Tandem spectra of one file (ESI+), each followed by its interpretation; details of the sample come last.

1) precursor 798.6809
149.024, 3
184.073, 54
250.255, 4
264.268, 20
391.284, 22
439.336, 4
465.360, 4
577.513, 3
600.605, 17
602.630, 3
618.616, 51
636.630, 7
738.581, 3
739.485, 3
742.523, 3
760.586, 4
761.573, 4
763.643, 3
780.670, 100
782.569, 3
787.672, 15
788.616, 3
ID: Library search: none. No formula scored well. Neutral losses: H2O to 780.670, C6H12O6 to 618.616. tR 8.2 min.

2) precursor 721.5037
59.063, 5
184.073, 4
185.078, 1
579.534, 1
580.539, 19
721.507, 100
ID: Best ion formula, uncertain: C44H70N2O4P+. Another ion of the same compound would help confirm this. tR 7.6 min.

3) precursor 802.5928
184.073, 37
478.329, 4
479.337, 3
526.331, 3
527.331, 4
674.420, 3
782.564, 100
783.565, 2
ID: Best ion formula, uncertain: C44H85NO9P+. tR 6.3 min.

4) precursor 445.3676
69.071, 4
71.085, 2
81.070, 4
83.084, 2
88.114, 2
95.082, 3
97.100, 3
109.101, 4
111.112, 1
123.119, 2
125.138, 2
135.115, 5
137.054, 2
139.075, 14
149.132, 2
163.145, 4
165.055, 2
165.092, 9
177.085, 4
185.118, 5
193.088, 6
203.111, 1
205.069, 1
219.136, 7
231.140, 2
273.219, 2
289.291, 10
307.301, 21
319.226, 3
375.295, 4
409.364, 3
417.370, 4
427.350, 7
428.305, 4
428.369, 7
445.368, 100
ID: Best ion formula, uncertain: C29H49O3+. tR 7.7 min.
Annotated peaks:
  445.368 C29H49O3+ (precursor)
  417.370 C28H49O2+
  319.226 C20H31O3+
  307.301 C21H39O+
  289.291 C21H37+
  231.140 C15H19O2+
  185.118 C10H17O3+
  165.092 C10H13O2+
  165.055 C9H9O3+
  149.132 C11H17+
  139.075 C8H11O2+
  109.101 C8H13+
  97.100 C7H13+
  81.070 C6H9+
  71.085 C5H11+
  69.071 C5H9+
Chance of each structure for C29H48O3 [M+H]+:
  0.07 CC(=O)OCC12CC3OC3CC1CCC1C3CCC(C(C)CCCC(C)C)C3(C)CCC12
  0.04 CC(C)CCCC(C)C1CCC2C3CC=C4CC(O)(CC(=O)O)CCC4(C)C3CCC12C
  0.89 something else

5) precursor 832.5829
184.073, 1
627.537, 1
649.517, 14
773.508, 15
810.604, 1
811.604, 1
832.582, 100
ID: C46H84NNaO8P+; most likely C46H84NO8P as [M+Na]+. No structure assigned. tR 7.0 min.
Annotated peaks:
  832.582 C46H84NNaO8P+ (precursor)
  773.508 C43H75NaO8P+

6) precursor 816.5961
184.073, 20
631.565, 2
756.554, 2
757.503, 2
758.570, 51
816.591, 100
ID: Best ion formula, uncertain: C48H83NO7P+. A better scan would help confirm this. tR 6.7 min.

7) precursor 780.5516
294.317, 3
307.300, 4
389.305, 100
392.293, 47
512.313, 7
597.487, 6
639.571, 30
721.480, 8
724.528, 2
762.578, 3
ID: C44H79NO8P+; most likely C44H78NO8P as [M+H]+. No structure assigned. tR 7.7 min.
Annotated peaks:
  721.480 C41H70O8P+
  639.571 C43H75O3+
  512.313 C27H47NO6P+
  389.305 C25H41O3+

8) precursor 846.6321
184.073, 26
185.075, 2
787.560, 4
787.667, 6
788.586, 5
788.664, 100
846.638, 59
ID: Best ion formula, uncertain: C48H90NNaO7P+. Another ion of the same compound would help confirm this. Some main peaks are unassigned, so the spectrum may be mixed. tR 7.9 min.

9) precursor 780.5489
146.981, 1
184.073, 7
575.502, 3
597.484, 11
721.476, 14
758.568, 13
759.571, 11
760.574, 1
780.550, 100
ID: A weak lead: PC 34:2, C42H80NO8P, [M+Na]+. tR 6.5 min.
Annotated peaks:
  780.550 C42H80NNaO8P+ (precursor)
  721.476 C39H71NaO8P+
  146.981 C2H5NaO4P+

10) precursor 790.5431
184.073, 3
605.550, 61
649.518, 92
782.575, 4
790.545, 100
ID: Best ion formula, uncertain: C45H77NO8P+. tR 6.4 min.

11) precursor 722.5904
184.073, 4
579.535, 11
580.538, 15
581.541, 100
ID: Best ion formula, uncertain: C40H83NO7P+. What was isolated is the M+2 isotope of that ion. tR 7.3 min.

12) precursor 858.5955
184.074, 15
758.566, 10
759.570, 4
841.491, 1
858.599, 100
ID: C50H85NO8P+; most likely C50H84NO8P as [M+H]+. No structure assigned. Likely class: Glycerophospholipids. tR 6.4 min.
Annotated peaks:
  858.599 C50H85NO8P+ (precursor)
  184.074 C5H15NO4P+

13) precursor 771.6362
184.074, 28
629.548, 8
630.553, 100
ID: Best ion formula, uncertain: C44H88N2O6P+. tR 7.2 min.

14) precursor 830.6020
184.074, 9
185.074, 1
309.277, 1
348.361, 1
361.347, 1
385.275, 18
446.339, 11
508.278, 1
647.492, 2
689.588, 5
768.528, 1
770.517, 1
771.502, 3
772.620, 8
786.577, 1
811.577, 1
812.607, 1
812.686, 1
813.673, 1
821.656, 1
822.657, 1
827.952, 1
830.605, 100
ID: Best ion formula, uncertain: C49H85NO7P+. A better scan would help confirm this. tR 7.7 min.
Annotated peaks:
  830.605 C49H85NO7P+ (precursor)
  689.588 C47H77O3+
  361.347 C25H45O+

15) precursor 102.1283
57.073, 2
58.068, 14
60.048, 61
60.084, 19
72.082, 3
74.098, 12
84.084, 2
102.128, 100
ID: C6H16N+; most likely C6H15N as [M+H]+. No structure assigned. tR 7.8 min.

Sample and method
Organism or sample type: Homo sapiens
Study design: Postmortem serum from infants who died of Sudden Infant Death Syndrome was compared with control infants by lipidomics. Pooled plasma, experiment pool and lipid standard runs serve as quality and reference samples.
This injection: clinical group: Sudden Infant Death Syndrome; method: positive mode; material: postmortem serum
Project: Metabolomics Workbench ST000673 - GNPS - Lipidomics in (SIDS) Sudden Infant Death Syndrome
